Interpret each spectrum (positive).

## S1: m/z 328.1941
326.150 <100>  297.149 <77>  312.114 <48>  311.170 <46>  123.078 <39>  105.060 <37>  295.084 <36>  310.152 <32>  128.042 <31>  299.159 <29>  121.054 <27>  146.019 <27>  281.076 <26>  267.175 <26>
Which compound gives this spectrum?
Mass differences fit CH5N to 297.149. It comes off at 9.6 min.

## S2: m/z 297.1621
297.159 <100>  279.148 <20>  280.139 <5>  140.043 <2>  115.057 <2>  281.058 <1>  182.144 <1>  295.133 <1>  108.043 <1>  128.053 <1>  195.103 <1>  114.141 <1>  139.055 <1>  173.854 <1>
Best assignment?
Best ion formula, uncertain: C18H21N2O2+. (p = 0.53). It comes off at 9.7 min.
Peaks:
108.043 C6H6NO+
279.148 C18H19N2O+ loss of H2O
297.159 C18H21N2O2+ (precursor)

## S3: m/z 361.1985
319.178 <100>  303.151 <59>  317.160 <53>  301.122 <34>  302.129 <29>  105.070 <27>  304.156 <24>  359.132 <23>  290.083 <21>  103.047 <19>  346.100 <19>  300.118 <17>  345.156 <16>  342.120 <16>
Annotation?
By mass alone: 105.070 C8H9+. It comes off at 9.7 min.

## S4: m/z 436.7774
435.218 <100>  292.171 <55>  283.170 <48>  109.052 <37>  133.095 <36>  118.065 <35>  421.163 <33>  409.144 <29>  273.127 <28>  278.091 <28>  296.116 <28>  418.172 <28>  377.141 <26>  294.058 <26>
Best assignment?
By mass alone: 118.065 C8H8N+. It comes off at 9.9 min.

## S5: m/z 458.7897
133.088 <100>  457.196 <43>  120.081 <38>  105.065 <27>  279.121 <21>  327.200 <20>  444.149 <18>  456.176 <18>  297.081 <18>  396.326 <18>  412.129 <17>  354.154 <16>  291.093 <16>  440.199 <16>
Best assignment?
By mass alone: 120.081 C8H10N+. It comes off at 10.1 min.

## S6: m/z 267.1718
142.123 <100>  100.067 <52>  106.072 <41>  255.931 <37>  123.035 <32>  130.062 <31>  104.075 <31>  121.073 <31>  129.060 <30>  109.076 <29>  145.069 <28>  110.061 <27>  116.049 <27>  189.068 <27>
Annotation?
By mass alone: 142.123 C8H16NO+, 110.061 C6H8NO+, 109.076 C6H9N2+. It comes off at 10.2 min.

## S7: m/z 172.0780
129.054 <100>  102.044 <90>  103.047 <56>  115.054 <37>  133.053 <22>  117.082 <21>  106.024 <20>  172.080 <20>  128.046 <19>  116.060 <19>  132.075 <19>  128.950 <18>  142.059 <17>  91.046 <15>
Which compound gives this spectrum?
Not annotated. It comes off at 10.2 min.

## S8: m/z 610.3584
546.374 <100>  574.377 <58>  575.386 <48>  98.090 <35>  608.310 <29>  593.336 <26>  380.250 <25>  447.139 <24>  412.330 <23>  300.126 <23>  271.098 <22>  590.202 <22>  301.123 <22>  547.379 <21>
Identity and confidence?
Mass differences fit HCl to 574.377. It comes off at 10.2 min.

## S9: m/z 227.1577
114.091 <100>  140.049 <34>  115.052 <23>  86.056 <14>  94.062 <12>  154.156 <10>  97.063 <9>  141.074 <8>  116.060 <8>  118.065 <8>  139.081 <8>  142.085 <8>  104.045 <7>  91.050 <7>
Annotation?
No confident match or formula. It comes off at 10.3 min.

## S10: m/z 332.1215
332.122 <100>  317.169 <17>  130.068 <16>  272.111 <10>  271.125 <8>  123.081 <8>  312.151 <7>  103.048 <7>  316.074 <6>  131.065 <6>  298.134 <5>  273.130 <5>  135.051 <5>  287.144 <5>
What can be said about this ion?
By mass alone: 123.081 C8H11O+, 103.048 C3H7N2O2+. It comes off at 10.3 min.

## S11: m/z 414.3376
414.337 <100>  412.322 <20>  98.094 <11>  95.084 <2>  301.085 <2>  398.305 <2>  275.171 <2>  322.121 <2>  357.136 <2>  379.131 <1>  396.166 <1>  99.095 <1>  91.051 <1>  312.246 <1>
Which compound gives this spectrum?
Best ion formula, uncertain: C27H44NO2+. It comes off at 10.4 min.

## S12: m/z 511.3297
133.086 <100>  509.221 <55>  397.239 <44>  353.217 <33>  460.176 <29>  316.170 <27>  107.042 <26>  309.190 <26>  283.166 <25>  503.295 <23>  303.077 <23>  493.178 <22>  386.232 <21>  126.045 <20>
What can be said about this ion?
Best ion formula, uncertain: C28H47O8+. Some main peaks are unassigned, so the spectrum may be mixed. It comes off at 10.4 min.

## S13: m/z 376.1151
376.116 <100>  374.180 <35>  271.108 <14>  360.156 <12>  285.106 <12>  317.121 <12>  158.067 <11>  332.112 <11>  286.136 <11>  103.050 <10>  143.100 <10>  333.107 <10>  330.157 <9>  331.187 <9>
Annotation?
Mass differences fit HNCO to 333.107. It comes off at 10.5 min.

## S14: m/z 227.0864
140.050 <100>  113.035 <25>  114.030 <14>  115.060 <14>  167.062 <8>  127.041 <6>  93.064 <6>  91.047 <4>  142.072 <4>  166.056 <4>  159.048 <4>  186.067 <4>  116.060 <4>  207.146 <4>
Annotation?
Ranked ion formulas (unconfirmed): C10H15N2O2S+ (score 0.23, explains 63%). It comes off at 10.6 min.

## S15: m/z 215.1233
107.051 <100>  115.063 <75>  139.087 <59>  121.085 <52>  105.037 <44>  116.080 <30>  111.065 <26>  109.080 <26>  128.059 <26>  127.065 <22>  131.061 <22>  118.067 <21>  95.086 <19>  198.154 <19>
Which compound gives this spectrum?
By mass alone: 139.087 C7H11N2O+, 121.085 C5H13O3+, 116.080 C4H10N3O+, 111.065 C4H7N4+, 95.086 C7H11+. It comes off at 10.7 min.

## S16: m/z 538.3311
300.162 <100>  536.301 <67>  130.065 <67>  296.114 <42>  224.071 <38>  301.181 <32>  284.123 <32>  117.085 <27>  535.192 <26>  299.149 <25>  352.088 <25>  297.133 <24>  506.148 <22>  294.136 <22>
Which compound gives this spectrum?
By mass alone: 130.065 C9H8N+. It comes off at 10.7 min.

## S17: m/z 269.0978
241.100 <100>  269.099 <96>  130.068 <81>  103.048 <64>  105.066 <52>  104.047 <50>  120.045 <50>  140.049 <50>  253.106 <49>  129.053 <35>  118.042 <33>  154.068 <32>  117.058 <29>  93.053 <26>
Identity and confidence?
Mass differences fit CO to 241.100. By mass alone: 93.053 C3H9O3+. It comes off at 10.9 min.

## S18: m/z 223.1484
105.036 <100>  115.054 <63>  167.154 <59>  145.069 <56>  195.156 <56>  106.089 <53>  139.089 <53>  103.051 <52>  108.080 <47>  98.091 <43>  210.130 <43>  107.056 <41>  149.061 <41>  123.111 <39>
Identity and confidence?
By mass alone: 115.054 C9H7+. It comes off at 10.9 min.

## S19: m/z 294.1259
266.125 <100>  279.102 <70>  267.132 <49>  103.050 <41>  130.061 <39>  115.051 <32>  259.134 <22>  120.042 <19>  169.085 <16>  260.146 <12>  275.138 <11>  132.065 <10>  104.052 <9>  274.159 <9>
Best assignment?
Unknown. It comes off at 10.9 min.

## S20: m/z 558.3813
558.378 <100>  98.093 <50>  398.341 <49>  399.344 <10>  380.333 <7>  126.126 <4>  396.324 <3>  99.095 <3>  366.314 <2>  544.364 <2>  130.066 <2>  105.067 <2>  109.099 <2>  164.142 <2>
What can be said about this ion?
Likely formula C33H51NO6 ([M+H]+, ion C33H52NO6+). It comes off at 11.0 min.

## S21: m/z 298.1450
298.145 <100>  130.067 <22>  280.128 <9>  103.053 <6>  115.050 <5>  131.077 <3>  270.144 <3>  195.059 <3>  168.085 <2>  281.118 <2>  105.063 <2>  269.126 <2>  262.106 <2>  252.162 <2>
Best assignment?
Best ion formula, uncertain: C18H20NO3+. It comes off at 11.1 min.

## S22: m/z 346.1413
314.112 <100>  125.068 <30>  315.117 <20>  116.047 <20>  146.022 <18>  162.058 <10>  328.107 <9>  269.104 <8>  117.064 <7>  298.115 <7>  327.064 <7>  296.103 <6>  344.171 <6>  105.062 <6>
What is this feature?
Mass differences fit CH4O to 314.112. By mass alone: 117.064 C4H9N2O2+. It comes off at 11.1 min.

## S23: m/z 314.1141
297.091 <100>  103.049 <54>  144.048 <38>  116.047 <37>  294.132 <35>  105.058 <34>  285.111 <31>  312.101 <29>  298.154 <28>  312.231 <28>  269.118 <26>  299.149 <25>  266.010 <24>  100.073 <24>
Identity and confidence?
Unassigned. It comes off at 11.1 min.

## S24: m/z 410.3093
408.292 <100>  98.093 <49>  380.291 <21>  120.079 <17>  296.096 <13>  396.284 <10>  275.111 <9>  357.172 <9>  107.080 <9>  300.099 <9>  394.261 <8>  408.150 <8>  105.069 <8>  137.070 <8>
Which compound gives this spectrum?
By mass alone: 107.080 C3H11N2O2+. It comes off at 11.1 min.

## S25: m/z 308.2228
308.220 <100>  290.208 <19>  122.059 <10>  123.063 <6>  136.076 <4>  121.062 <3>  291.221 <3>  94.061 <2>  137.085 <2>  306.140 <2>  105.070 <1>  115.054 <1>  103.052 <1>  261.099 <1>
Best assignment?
Mass differences fit H2O to 290.208. By mass alone: 105.070 C8H9+. It comes off at 11.2 min.

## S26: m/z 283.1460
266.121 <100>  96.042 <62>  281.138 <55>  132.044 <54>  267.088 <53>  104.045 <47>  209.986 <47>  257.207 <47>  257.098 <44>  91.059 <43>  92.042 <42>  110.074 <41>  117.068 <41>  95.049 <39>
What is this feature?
Best ion formula, uncertain: C17H19N2O2+. Some main peaks are unassigned, so the spectrum may be mixed. It comes off at 11.3 min.

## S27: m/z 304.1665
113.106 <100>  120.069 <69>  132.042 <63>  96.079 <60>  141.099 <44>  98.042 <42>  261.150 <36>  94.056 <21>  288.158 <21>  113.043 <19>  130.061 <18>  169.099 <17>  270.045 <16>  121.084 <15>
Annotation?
By mass alone: 121.084 C5H13O3+, 113.106 C6H13N2+. It comes off at 11.3 min.

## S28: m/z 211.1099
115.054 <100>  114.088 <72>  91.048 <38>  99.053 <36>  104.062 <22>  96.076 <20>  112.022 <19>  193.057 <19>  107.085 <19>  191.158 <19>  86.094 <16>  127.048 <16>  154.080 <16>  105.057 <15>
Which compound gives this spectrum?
By mass alone: 107.085 C8H11+. It comes off at 11.4 min.

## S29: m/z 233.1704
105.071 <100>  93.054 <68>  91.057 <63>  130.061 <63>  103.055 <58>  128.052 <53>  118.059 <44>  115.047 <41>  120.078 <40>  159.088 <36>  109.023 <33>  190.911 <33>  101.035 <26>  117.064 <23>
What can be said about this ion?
No annotation. It comes off at 11.5 min.

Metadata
MS platform: micrOTOF-Q II
Preparation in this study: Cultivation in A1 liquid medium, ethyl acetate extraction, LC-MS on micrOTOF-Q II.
Run details: method: micrOTOF-Q II; material: bacterial culture extract; extract: ethyl acetate; medium: A1 liquid medium; run type: medium control
Dataset: Marine Bacteria from Sao / Brazil
Keywords: Marine, Bacteria
